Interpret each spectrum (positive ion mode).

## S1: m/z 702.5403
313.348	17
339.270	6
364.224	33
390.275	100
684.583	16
A weak lead: PE O-34:2, C39H76NO7P, [M+H]+. Estimated probability 0.63. Retention time: 3423 s.
Peaks:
- 390.275 = C20H41NO4P+
- 364.224 = C17H35NO5P+

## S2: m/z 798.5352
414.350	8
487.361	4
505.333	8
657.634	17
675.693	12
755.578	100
The ion is C45H78NNaO7P+. A better scan would help confirm this. Much of the strong signal is not assigned to this ion. Retention time: 3433 s.

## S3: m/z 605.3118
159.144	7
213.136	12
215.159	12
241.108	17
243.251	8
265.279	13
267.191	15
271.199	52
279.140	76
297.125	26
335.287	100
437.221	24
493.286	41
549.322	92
The ion is C33H51O6P2+. A better scan would help confirm this. Retention time: 3434 s.

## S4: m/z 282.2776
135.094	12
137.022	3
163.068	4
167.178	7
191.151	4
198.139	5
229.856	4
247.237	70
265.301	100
The ion is C18H36NO+. A better scan would help confirm this. Much of the strong signal is not assigned to this ion. Retention time: 3438 s.

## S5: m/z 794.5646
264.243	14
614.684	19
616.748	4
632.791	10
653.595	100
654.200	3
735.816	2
Tentative composition C45H81NO8P+. A better scan would help confirm this. Retention time: 3451 s.

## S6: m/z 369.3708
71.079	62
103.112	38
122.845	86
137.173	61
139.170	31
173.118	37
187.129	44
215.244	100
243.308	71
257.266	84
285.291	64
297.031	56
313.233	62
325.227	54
Tentative composition C24H49O2+. A better scan would help confirm this. Much of the strong signal is not assigned to this ion. Retention time: 3461 s.

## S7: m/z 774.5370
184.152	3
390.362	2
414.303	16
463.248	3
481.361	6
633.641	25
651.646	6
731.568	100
Tentative composition C43H78NNaO7P+. A better scan would help confirm this. Retention time: 3470 s.

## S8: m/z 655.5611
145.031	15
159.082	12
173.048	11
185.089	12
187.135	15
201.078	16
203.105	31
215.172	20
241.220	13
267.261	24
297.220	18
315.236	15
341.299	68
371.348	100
The ion is C43H75O4+. A better scan would help confirm this. Retention time: 3477 s.

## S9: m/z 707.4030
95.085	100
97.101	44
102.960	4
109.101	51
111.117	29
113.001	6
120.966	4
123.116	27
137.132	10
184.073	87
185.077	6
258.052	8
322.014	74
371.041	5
Candidate ion formulas, none certain: C44H55N2O6+ (80% of fragment height). By mass alone: 137.132 C10H17+, 123.116 C9H15+, 111.117 C8H15+, 109.101 C8H13+, 97.101 C7H13+, 95.085 C7H11+. Retention time: 3478 s.

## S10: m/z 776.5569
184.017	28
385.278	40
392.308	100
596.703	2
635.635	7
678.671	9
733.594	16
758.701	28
Tentative composition C45H79NO7P+. Retention time: 3480 s.

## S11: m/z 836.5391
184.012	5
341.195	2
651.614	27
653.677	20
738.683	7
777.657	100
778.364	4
Tentative composition C46H79NO10P+. A better scan would help confirm this. Much of the strong signal is not assigned to this ion. Retention time: 3480 s.

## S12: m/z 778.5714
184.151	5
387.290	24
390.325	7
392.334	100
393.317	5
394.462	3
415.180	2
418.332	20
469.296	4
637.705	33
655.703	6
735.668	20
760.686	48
Tentative composition C45H81NO7P+. Retention time: 3483 s.

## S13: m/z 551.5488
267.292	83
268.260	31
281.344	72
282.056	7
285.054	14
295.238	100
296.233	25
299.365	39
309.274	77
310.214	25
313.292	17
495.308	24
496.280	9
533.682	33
The ion is C35H71N2O2+. A better scan would help confirm this. Retention time: 3485 s.

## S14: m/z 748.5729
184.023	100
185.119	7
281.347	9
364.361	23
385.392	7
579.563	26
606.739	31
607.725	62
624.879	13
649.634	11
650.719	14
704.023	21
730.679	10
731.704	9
Tentative composition C41H81NO8P+. What was isolated is the M+2 isotope of that ion. Retention time: 3489 s.

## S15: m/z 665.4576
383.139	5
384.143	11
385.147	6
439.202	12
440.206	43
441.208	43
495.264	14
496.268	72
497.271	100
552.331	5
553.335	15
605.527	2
Tentative composition C42H64O4P+. What was isolated is the M+2 isotope of that ion. Retention time: 3498 s.

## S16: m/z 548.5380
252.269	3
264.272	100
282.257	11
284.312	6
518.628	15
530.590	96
The ion is C36H70NO2+. A better scan would help confirm this. Much of the strong signal is not assigned to this ion. Retention time: 3499 s.

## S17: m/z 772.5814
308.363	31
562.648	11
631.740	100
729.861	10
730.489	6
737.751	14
The ion is C43H83NO8P+. A better scan would help confirm this. Retention time: 3501 s.

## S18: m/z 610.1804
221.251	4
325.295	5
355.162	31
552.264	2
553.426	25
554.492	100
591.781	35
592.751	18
Reads as siloxane background ion. A better scan would help confirm this. Estimated probability 0.93. Retention time: 3503 s.

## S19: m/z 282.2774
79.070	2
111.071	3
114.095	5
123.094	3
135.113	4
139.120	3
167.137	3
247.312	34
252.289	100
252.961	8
Tentative composition C18H36NO+. Retention time: 3503 s.

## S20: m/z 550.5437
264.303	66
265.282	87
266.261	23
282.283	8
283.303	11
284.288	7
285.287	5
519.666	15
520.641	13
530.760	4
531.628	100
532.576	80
Tentative composition C36H70NO2+. What was isolated is the M+2 isotope of that ion. Retention time: 3504 s.

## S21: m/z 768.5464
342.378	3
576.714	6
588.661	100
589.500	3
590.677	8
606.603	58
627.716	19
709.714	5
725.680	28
The ion is C41H80NNaO8P+. A better scan would help confirm this. Much of the strong signal is not assigned to this ion. Retention time: 3514 s.

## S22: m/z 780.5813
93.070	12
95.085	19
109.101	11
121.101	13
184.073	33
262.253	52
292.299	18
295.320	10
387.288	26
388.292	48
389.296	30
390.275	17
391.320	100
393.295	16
By mass alone: 121.101 C9H13+, 109.101 C8H13+, 95.085 C7H11+, 93.070 C7H9+. Retention time: 3519 s.

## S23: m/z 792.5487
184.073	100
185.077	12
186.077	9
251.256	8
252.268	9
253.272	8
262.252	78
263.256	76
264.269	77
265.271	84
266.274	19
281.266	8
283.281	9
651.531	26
Tentative composition C45H79NO8P+. Estimated probability 0.52. Retention time: 3520 s.
Peaks:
- 264.269 = C18H34N+
- 262.252 = C18H32N+
- 252.268 = C17H34N+
- 184.073 = C5H15NO4P+

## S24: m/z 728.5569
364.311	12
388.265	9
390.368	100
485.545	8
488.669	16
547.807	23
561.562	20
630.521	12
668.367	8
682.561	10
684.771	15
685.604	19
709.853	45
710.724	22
Tentative composition C41H79NO7P+. Retention time: 3524 s.

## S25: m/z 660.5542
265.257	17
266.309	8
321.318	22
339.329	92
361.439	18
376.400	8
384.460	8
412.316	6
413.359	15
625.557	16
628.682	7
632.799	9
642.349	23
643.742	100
The ion is C41H74NO5+. A better scan would help confirm this. Retention time: 3526 s.

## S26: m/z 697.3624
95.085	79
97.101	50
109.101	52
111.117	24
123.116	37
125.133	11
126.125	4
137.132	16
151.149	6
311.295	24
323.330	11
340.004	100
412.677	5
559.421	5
By mass alone: 137.132 C10H17+, 125.133 C9H17+, 123.116 C9H15+, 111.117 C8H15+, 109.101 C8H13+, 97.101 C7H13+, 95.085 C7H11+. Retention time: 3533 s.

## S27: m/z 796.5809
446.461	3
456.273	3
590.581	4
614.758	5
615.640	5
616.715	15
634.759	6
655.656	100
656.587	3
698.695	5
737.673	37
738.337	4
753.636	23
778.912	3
Tentative composition C45H83NO8P+. A better scan would help confirm this. Much of the strong signal is not assigned to this ion. Retention time: 3534 s.

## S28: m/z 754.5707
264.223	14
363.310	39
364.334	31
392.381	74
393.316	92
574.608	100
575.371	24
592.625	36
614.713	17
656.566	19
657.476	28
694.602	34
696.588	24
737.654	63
The ion is C43H81NO7P+. A better scan would help confirm this. Retention time: 3537 s.

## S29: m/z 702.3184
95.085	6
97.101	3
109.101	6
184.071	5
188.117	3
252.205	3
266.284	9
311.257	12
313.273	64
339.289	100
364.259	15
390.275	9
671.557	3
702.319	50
Candidate ion formulas, none certain: C31H54NNaO13P+ (88% of fragment height). By mass alone: 109.101 C8H13+, 95.085 C7H11+. Retention time: 3551 s.

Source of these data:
Species: Mus musculus
Acquired on: LTQ Orbitrap Velos
Sample: time: 6 days; strain: C57BL/6J; material: brain cortex; method: LC-MS/MS lipidomics, positive mode, C18 150 mm; extract: MPLEx chloroform/methanol, lipid phase; treatment: West Nile virus E218A mutant
Dataset: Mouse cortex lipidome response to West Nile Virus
